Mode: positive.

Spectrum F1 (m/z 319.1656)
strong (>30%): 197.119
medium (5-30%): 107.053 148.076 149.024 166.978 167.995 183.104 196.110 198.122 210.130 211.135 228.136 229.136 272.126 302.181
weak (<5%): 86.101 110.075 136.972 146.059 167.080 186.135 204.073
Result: C17H23N2O4+; most likely C17H22N2O4 as [M+H]+. No structure assigned. This scan alone may not settle the call. It comes off at 3.8 min.
Fragment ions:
197.119 = C14H15N+•
183.104 = C13H13N+•
167.080 = C8H11N2O2+
149.024 = C8H5O3+
148.076 = C9H10NO+
146.059 = C9H8NO+

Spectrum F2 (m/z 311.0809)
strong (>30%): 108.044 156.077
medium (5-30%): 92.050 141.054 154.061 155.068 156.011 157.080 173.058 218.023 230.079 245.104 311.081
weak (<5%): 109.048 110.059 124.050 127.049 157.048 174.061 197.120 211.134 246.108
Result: Likely Sulfadimethoxine, COc1cc(NS(=O)(=O)c2ccc(N)cc2)nc(OC)n1 (C12H14N4O4S, [M+H]+). It comes off at 3.8 min.
Candidates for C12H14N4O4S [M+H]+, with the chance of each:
Sulfadimethoxine, COc1cc(NS(=O)(=O)c2ccc(N)cc2)nc(OC)n1: 0.78
sulphamoprine, COc1cc(OC)nc(NS(=O)(=O)c2ccc(N)cc2)n1: 0.09
Sulfadoxine, COc1ncnc(NS(=O)(=O)c2ccc(N)cc2)c1OC: 0.05
none of these: 0.08
Fragment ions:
311.081 = C12H15N4O4S+ precursor
218.023 = C6H8N3O4S+ (C6H7N lost)
173.058 = C9H7N3O+•
156.077 = C6H10N3O2+
156.011 = C6H6NO2S+
154.061 = C6H8N3O2+
141.054 = C7H9O3+
127.049 = C5H7N2O2+
108.044 = C6H6NO+
92.050 = C6H6N+

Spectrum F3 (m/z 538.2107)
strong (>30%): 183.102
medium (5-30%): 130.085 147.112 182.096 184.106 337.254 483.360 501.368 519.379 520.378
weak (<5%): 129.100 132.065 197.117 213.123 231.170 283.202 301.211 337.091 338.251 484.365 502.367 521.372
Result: Ion formula probably C22H36NO14+. This scan alone may not settle the call. It comes off at 3.9 min.

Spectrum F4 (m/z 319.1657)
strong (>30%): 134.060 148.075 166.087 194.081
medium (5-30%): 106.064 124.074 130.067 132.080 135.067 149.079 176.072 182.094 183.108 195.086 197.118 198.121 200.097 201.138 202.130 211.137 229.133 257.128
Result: C17H23N2O4+; most likely C17H22N2O4 as [M+H]+. No structure assigned. It comes off at 3.9 min.
Fragment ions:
257.128 = C15H17N2O2+ (C2H6O2 lost)
229.133 = C14H17N2O+ (C3H6O3 lost)
201.138 = C13H17N2+
194.081 = C10H12NO3+
182.094 = C10H14O3+•
166.087 = C9H12NO2+
148.075 = C9H10NO+
134.060 = C8H8NO+
132.080 = C9H10N+

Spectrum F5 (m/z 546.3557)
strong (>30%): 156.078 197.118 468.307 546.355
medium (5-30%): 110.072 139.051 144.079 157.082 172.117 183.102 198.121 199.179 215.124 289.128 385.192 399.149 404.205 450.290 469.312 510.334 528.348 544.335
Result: Neutral losses: 2 H2O to 510.334. Fragments with one fitting formula: 110.072 C5H8N3+. It comes off at 3.9 min.

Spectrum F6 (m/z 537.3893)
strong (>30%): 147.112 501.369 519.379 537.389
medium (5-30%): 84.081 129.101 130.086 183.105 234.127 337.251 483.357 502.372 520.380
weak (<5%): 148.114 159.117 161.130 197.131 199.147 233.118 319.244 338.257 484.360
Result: C30H53N2O6+; most likely C30H52N2O6 as [M+H]+. No structure assigned. It comes off at 3.9 min.
Fragment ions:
537.389 = C30H53N2O6+ precursor
519.379 = C30H51N2O5+ (H2O lost)
483.357 = C30H47N2O3+ (3 H2O lost)
234.127 = C17H16N+
199.147 = C15H19+
197.131 = C15H17+
159.117 = C12H15+
147.112 = C6H15N2O2+
130.086 = C6H12NO2+
129.101 = C6H13N2O+
84.081 = C5H10N+

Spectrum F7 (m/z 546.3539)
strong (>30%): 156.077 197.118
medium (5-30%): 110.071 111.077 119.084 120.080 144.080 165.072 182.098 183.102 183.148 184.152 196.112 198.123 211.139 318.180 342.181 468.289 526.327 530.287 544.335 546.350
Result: C30H48N3O6+; most likely C30H47N3O6 as [M+H]+. No structure assigned. This scan alone may not settle the call. It comes off at 4.0 min.
Candidates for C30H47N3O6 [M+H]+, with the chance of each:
CC(CCC(=O)O)C1CCC2C3C(O)CC4CC(NC(Cc5cnc[nH]5)C(=O)O)CCC4(C)C3CC(O)C12C: 0.16
His-bMCA, CC(CCC(=O)NC(Cc1cnc[nH]1)C(=O)O)C1CCC2C3C(O)C(O)C4CC(O)CCC4(C)C3CCC12C (in silico): 0.08
His-CA, CC(CCC(=O)NC(Cc1cnc[nH]1)C(=O)O)C1CCC2C3C(O)CC4CC(O)CCC4(C)C3CC(O)C12C: 0.03
none of these: 0.73
Fragment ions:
546.350 = C30H48N3O6+ precursor
342.181 = C19H24N3O3+
318.180 = C17H24N3O3+
197.118 = C14H15N+•
196.112 = C14H14N+
183.102 = C10H15O3+
156.077 = C6H10N3O2+
144.080 = C10H10N+
120.080 = C8H10N+
119.084 = C9H11+
110.071 = C5H8N3+

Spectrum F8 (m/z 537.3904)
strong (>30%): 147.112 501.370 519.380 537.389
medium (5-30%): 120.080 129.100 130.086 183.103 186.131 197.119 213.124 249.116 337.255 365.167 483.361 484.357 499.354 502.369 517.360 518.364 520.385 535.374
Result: Ion formula probably C30H53N2O6+. It comes off at 4.0 min.

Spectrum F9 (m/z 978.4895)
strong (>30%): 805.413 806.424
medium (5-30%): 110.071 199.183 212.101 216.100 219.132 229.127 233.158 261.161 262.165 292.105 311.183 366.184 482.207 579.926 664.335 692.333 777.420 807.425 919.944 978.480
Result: Fragments with one fitting formula: 110.071 C5H8N3+. It comes off at 4.1 min.

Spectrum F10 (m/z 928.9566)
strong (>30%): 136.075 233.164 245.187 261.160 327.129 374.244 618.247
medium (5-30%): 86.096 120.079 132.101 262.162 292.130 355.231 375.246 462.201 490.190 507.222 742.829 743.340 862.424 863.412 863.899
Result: Fragments with one fitting formula: 136.075 C8H10NO+, 132.101 C6H14NO2+, 86.096 C5H12N+. It comes off at 4.2 min.

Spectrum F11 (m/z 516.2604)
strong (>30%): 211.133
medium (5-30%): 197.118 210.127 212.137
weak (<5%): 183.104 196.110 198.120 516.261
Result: Ion formula probably C28H38NO8+. This scan alone may not settle the call. It comes off at 4.3 min.

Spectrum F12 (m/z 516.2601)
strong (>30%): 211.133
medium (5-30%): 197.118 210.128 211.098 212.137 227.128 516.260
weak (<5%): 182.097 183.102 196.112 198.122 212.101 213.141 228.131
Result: Ion formula probably C28H38NO8+. This scan alone may not settle the call. It comes off at 4.4 min.
Fragment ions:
516.260 = C28H38NO8+ precursor
227.128 = C12H19O4+
211.133 = C12H19O3+
210.128 = C15H16N+
197.118 = C11H17O3+
196.112 = C14H14N+

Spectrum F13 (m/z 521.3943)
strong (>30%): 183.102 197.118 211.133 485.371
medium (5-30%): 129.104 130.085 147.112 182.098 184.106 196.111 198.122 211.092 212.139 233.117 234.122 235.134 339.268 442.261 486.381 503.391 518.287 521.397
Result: C30H53N2O5+; most likely C30H52N2O5 as [M+H]+. No structure assigned. It comes off at 4.4 min.
Candidates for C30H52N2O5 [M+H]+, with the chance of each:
CC(CCC(=O)NCCCCC(N)C(=O)O)C1CCC2C3C(O)CC4CC(O)CCC4(C)C3CCC12C (in silico): 0.05
Lys-CDCA, CC(CCC(=O)NC(CCCCN)C(=O)O)C1CCC2C3C(O)CC4CC(O)CCC4(C)C3CCC12C: 0.05
CCCNC(=O)CCNC(=O)CCC(C)C1CCC2C3C(O)CC4CC(O)CCC4(C)C3CC(O)C12C: 0.04
CC(CCC(=O)NCCCCC(N)C(=O)O)C1CCC2C3CC(O)C4CC(O)CCC4(C)C3CCC12C (in silico): 0.03
none of these: 0.83
Fragment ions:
521.397 = C30H53N2O5+ precursor
485.371 = C30H49N2O3+ (2 H2O lost)
233.117 = C14H17O3+
211.133 = C12H19O3+
197.118 = C11H17O3+
196.111 = C14H14N+
183.102 = C10H15O3+
147.112 = C6H15N2O2+
130.085 = C6H12NO2+

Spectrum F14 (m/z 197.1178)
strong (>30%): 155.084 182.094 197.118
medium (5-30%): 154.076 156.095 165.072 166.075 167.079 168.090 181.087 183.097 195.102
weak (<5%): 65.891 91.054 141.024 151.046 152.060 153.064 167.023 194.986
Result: Neutral losses: CH5N to 166.075. Fragments with one fitting formula: 91.054 C7H7+. It comes off at 4.5 min.

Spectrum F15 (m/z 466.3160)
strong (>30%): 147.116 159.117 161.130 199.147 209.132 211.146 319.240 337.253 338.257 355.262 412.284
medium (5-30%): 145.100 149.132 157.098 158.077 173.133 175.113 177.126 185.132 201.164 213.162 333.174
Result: Composition C26H44NO6+; not identified further. It comes off at 4.5 min.

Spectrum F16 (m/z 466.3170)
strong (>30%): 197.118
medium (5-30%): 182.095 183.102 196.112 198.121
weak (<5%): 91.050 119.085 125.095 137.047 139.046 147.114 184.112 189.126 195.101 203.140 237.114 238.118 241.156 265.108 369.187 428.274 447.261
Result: Ion formula probably C26H44NO6+. This scan alone may not settle the call. It comes off at 4.5 min.

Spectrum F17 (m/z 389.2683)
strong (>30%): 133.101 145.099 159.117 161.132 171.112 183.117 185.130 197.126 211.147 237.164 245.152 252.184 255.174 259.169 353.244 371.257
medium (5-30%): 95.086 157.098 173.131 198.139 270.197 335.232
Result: Composition C24H37O4+; not identified further. It comes off at 4.5 min.

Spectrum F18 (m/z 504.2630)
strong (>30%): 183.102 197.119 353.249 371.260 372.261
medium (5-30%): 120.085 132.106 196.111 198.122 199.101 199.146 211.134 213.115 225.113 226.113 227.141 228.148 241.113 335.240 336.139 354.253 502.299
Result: Composition C24H42NO8S+; not identified further. This scan alone may not settle the call. It comes off at 4.6 min.

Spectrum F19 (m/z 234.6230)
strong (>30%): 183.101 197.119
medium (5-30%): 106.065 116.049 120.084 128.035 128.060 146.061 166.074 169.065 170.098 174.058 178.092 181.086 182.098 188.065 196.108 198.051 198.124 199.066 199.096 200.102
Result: Not annotated. It comes off at 4.6 min.

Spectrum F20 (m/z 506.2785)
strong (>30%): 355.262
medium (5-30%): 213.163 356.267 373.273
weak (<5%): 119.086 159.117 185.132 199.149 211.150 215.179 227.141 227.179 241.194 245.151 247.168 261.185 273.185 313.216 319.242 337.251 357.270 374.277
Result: Composition C24H44NO8S+; not identified further. This scan alone may not settle the call. It comes off at 4.7 min.

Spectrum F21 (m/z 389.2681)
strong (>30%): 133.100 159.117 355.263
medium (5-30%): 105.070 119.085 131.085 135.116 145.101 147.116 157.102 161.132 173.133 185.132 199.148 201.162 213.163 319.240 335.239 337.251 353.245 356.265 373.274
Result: Composition C24H37O4+; not identified further. It comes off at 5.0 min.
Fragment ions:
213.163 = C16H21+
201.162 = C15H21+
199.148 = C15H19+
185.132 = C14H17+
161.132 = C12H17+
159.117 = C12H15+
147.116 = C11H15+
145.101 = C11H13+
135.116 = C10H15+
133.100 = C10H13+
131.085 = C10H11+
119.085 = C9H11+
105.070 = C8H9+

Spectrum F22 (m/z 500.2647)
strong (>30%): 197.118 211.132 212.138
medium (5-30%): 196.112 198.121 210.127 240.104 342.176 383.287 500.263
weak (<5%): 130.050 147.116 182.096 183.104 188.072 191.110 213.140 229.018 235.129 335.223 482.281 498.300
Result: Ion formula probably C28H38NO7+. This scan alone may not settle the call. It comes off at 5.1 min.
Fragment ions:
500.263 = C28H38NO7+ precursor
211.132 = C12H19O3+
210.127 = C15H16N+
196.112 = C14H14N+
182.096 = C13H12N+

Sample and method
Sample origin: Mus musculus
MS platform: impact
Material: caecum tissue
Method: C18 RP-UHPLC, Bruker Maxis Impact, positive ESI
Health: healthy
Extract: methanol-water (1:1)
Project: SEED Grants - Intestinal FXR agonism protects against colon cancer via secondary metabolites communication
